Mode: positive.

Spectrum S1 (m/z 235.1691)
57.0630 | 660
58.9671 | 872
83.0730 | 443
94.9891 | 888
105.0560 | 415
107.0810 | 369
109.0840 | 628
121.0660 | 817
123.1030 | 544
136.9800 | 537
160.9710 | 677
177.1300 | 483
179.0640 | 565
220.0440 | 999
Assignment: Best ion formula, uncertain: C15H23O2+. Some main peaks are unassigned, so the spectrum may be mixed. RT = 1.7 min

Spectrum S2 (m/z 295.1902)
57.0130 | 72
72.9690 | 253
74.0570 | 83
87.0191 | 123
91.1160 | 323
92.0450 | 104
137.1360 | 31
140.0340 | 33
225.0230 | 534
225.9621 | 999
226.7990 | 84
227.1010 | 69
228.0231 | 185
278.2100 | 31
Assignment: Likely siloxane background ion. This scan alone may not settle the call. RT = 1.7 min

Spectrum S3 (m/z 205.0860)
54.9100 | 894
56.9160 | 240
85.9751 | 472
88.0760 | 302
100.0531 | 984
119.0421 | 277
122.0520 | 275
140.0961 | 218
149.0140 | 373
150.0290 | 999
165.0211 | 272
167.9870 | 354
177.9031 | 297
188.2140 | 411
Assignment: No formula scored well. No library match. RT = 1.8 min

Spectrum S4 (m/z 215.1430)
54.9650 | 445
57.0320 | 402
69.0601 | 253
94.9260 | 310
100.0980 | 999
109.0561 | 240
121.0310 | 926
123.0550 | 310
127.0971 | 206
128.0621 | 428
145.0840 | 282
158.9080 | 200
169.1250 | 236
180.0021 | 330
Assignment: No formula scored well. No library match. RT = 1.8 min

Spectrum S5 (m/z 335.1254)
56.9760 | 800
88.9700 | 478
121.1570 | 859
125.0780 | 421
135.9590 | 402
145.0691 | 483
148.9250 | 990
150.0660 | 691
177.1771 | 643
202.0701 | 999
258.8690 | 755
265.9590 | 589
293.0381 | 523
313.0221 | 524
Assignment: No formula scored well. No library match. RT = 1.8 min

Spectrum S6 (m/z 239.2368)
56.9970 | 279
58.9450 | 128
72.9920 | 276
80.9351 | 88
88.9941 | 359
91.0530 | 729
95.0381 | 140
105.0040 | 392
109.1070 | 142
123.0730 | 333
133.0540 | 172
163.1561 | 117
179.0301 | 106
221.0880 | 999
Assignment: No formula scored well. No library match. RT = 1.7 min

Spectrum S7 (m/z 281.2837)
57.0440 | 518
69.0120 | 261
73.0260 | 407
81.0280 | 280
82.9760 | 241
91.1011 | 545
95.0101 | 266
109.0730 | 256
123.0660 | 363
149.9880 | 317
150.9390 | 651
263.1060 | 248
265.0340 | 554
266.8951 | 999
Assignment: No formula scored well. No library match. RT = 1.7 min

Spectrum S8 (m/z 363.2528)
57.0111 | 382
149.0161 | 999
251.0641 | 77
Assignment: Composition C22H35O4+; not identified further. This scan alone may not settle the call. Some main peaks are unassigned, so the spectrum may be mixed. RT = 1.7 min

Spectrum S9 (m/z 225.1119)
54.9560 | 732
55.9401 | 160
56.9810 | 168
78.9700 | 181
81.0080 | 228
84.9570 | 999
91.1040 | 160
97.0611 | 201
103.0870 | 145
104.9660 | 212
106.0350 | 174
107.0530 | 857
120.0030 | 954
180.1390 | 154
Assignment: Composition C12H17O4+; not identified further. This scan alone may not settle the call. Some main peaks are unassigned, so the spectrum may be mixed. RT = 1.7 min

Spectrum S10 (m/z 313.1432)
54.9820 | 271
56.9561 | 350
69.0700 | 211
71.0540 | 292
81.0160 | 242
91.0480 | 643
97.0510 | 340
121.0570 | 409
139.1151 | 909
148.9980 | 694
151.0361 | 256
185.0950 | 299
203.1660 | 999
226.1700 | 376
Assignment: No formula scored well. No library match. RT = 1.7 min

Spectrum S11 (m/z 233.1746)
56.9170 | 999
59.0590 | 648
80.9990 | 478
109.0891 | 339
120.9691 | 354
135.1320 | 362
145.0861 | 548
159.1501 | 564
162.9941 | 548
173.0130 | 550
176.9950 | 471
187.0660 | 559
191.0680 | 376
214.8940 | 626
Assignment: No formula scored well. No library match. RT = 1.7 min

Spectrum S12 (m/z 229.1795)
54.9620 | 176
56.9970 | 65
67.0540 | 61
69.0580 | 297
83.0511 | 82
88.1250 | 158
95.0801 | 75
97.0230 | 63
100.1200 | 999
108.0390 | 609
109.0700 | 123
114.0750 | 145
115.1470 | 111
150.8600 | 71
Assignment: No formula scored well. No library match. RT = 1.7 min

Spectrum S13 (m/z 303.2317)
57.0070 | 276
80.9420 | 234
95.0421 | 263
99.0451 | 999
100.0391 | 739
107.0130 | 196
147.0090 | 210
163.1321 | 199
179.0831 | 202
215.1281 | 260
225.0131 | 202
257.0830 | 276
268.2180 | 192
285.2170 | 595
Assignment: Best ion formula, uncertain: C20H31O2+. Some main peaks are unassigned, so the spectrum may be mixed. RT = 1.7 min

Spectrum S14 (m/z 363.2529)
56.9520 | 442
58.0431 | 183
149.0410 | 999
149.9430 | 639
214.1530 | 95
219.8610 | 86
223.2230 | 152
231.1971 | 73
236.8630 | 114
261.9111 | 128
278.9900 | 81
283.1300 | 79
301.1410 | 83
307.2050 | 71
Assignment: Best ion formula, uncertain: C22H35O4+. Some main peaks are unassigned, so the spectrum may be mixed. RT = 1.7 min

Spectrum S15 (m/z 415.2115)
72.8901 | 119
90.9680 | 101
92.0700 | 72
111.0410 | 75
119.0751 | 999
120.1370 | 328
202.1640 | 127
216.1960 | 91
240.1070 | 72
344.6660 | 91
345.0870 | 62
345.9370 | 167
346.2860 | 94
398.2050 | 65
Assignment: Best ion formula, uncertain: C24H31O6+. This scan alone may not settle the call. Some main peaks are unassigned, so the spectrum may be mixed. RT = 1.7 min

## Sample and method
Species: Homo sapiens
Acquired on: Orbitrap Eclipse
Preparation in this study: NIST SRM 1950 plasma lipid extract, capillary nanoLC, nanoelectrospray, Orbitrap Eclipse; data-dependent MS/MS acquired in Orbitrap or linear ion trap.
This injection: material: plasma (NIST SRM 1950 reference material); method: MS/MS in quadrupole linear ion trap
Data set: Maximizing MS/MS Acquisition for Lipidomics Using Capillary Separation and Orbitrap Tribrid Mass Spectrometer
